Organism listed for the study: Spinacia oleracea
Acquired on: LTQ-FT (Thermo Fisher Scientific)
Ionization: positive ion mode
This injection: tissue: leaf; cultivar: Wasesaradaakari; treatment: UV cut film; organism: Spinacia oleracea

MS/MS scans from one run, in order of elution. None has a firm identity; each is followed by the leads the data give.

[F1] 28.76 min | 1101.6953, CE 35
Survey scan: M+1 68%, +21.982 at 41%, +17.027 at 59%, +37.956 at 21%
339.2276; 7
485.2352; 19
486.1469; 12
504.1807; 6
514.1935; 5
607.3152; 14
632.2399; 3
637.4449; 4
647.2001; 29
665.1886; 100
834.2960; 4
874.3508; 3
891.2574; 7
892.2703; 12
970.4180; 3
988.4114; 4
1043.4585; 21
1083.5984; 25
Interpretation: Tentatively Aureobasidin A, CCC(C)C1NC(=O)C2CCCN2C(=O)C(Cc2ccccc2)N(C)C(=O)C(Cc2ccccc2)NC(=O)C(C(C)C)N(C)C(=O)C(C(C)CC)OC(=O)C(C(C)(C)O)N(C)C(=O)C(CC(C)C)NC(=O)C(C(C)C)N(C)C1=O or a related isomer (C60H92N8O11, [M+H]+). Confidence 0.56.
Possible structures for C60H92N8O11 [M+H]+ (probability): Aureobasidin A, CCC(C)C1NC(=O)C2CCCN2C(=O)C(Cc2ccccc2)N(C)C(=O)C(Cc2ccccc2)NC(=O)C(C(C)C)N(C)C(=O)C(C(C)CC)OC(=O)C(C(C)(C)O)N(C)C(=O)C(CC(C)C)NC(=O)C(C(C)C)N(C)C1=O (56%); something else (44%)
Assigned peaks: 665.1886: C29H29N8O11+; 647.2001: C32H31N4O11+

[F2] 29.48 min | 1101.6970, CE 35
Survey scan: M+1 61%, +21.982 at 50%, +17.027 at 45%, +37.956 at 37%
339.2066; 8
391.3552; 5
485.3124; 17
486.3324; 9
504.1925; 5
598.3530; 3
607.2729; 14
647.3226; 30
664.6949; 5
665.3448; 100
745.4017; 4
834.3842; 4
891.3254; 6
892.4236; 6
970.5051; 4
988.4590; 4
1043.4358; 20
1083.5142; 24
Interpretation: Tentatively Aureobasidin A, CCC(C)C1NC(=O)C2CCCN2C(=O)C(Cc2ccccc2)N(C)C(=O)C(Cc2ccccc2)NC(=O)C(C(C)C)N(C)C(=O)C(C(C)CC)OC(=O)C(C(C)(C)O)N(C)C(=O)C(CC(C)C)NC(=O)C(C(C)C)N(C)C1=O or a related isomer (C60H92N8O11, [M+H]+). Confidence 0.56.
Possible structures for C60H92N8O11 [M+H]+ (probability): Aureobasidin A, CCC(C)C1NC(=O)C2CCCN2C(=O)C(Cc2ccccc2)N(C)C(=O)C(Cc2ccccc2)NC(=O)C(C(C)C)N(C)C(=O)C(C(C)CC)OC(=O)C(C(C)(C)O)N(C)C(=O)C(CC(C)C)NC(=O)C(C(C)C)N(C)C1=O (56%); something else (44%)

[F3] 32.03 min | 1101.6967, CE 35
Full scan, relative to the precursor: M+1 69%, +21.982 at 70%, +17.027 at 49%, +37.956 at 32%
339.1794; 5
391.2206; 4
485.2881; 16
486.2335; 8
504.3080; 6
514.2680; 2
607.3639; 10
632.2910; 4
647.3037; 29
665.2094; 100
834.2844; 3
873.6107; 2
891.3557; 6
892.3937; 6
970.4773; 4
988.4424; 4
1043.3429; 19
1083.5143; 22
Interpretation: Tentatively Aureobasidin A, CCC(C)C1NC(=O)C2CCCN2C(=O)C(Cc2ccccc2)N(C)C(=O)C(Cc2ccccc2)NC(=O)C(C(C)C)N(C)C(=O)C(C(C)CC)OC(=O)C(C(C)(C)O)N(C)C(=O)C(CC(C)C)NC(=O)C(C(C)C)N(C)C1=O or a related isomer (C60H92N8O11, [M+H]+). Confidence 0.56.

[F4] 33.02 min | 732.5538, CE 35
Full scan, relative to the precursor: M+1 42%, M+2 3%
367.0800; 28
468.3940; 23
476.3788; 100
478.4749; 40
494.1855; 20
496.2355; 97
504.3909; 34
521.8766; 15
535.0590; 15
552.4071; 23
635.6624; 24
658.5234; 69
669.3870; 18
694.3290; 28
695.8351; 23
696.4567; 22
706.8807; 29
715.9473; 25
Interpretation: Ion formula probably C40H79NO8P+. Much of the strong signal is not assigned to this ion.

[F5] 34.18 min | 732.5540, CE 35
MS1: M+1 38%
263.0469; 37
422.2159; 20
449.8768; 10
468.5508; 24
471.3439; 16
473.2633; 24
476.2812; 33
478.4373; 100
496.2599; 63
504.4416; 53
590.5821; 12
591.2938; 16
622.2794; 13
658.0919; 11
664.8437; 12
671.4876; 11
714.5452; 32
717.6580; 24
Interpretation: A weak lead: PE 35:1, C40H78NO8P, [M+H]+. A better scan would help confirm this. Confidence 0.67.
Assigned peaks: 714.5452: C40H77NO7P+ (loss of H2O); 504.4416: C32H58NO3+; 478.4373: C27H61NO3P+; 476.2812: C23H43NO7P+; 471.3439: C23H52O7P+

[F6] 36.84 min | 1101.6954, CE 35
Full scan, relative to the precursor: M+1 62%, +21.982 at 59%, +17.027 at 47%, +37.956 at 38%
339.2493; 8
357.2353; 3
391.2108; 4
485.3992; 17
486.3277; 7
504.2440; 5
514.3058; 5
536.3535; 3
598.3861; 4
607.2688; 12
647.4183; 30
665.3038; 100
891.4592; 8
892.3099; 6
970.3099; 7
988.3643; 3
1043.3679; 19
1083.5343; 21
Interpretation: Tentatively Aureobasidin A, CCC(C)C1NC(=O)C2CCCN2C(=O)C(Cc2ccccc2)N(C)C(=O)C(Cc2ccccc2)NC(=O)C(C(C)C)N(C)C(=O)C(C(C)CC)OC(=O)C(C(C)(C)O)N(C)C(=O)C(CC(C)C)NC(=O)C(C(C)C)N(C)C1=O or a related isomer (C60H92N8O11, [M+H]+). Confidence 0.56.
Possible structures for C60H92N8O11 [M+H]+ (probability): Aureobasidin A, CCC(C)C1NC(=O)C2CCCN2C(=O)C(Cc2ccccc2)N(C)C(=O)C(Cc2ccccc2)NC(=O)C(C(C)C)N(C)C(=O)C(C(C)CC)OC(=O)C(C(C)(C)O)N(C)C(=O)C(CC(C)C)NC(=O)C(C(C)C)N(C)C1=O (56%); something else (44%)
Assigned peaks: 891.4592: C45H63N8O11+

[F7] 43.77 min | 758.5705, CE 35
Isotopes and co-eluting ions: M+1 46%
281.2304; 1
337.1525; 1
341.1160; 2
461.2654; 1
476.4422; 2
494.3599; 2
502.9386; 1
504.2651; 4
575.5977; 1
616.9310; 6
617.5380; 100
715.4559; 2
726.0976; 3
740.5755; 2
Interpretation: Ion formula probably C42H81NO8P+. A better scan would help confirm this.

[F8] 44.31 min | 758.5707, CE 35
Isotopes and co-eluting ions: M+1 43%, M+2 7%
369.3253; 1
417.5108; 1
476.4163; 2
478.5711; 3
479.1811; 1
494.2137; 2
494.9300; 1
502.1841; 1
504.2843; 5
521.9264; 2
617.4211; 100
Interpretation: Ion formula probably C42H81NO8P+. Confidence 0.52.
Assigned peaks: 617.4211: C33H62O8P+

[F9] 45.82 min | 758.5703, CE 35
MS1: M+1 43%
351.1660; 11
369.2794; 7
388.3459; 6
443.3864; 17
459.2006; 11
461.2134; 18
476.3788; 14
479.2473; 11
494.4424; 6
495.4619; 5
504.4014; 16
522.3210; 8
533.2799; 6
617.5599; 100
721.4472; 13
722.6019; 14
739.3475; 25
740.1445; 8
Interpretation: Ion formula probably C42H81NO8P+. Confidence 0.74.
Assigned peaks: 617.5599: C37H78O4P+; 522.3210: C25H49NO8P+; 443.3864: C30H51O2+

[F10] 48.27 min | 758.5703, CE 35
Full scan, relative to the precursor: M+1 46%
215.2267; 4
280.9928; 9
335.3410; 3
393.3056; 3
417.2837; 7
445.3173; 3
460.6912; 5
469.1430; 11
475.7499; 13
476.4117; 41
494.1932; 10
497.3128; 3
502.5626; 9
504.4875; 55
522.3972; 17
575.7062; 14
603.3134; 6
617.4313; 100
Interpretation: Ion formula probably C42H81NO8P+. A better scan would help confirm this. Much of the strong signal is not assigned to this ion.
